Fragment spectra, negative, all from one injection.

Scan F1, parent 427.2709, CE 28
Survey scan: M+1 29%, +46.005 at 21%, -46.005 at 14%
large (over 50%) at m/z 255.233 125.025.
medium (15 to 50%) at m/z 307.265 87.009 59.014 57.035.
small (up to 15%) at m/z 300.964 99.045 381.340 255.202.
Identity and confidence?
Best ion formula, uncertain: C23H39O7-. Estimated probability 0.58. RT = 388 s.
Peaks: 307.265 = C20H35O2- | 255.233 = C16H31O2- | 125.025 = C6H5O3- | 99.045 = C5H7O2- | 87.009 = C3H3O3- | 59.014 = C2H3O2- | 57.035 = C3H5O-

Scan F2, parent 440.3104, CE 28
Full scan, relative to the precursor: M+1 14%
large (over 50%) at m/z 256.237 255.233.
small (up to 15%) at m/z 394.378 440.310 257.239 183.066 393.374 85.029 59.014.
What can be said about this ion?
Best ion formula, uncertain: C25H43O6-. What was isolated is the M+1 isotope of that ion. RT = 388 s

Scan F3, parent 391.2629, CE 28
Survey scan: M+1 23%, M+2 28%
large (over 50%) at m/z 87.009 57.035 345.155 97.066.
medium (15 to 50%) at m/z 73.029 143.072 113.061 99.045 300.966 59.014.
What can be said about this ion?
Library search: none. No formula scored well. Low-mass fragments fit 143.072 C7H11O3-, 113.061 C6H9O2-, 99.045 C5H7O2-, 97.066 C6H9O-, 87.009 C3H3O3-, 59.014 C2H3O2-, 57.035 C3H5O-. RT = 389 s

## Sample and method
Organism or sample type: Mus musculus
Mass spectrometer: Thermo Q Exactive HF hybrid Orbitrap
Preparation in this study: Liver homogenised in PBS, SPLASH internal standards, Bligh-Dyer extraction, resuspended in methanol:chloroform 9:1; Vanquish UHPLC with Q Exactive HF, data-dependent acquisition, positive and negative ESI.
Study design: Lipidomics of liver from wild-type and Cyp2c44 knockout mice on standard chow, testing whether loss of the epoxygenase changes hepatic lipid and fatty acid levels. Liver homogenates were analysed in positive and negative ionisation modes.
Medium: standard chow diet
Material: liver
Study: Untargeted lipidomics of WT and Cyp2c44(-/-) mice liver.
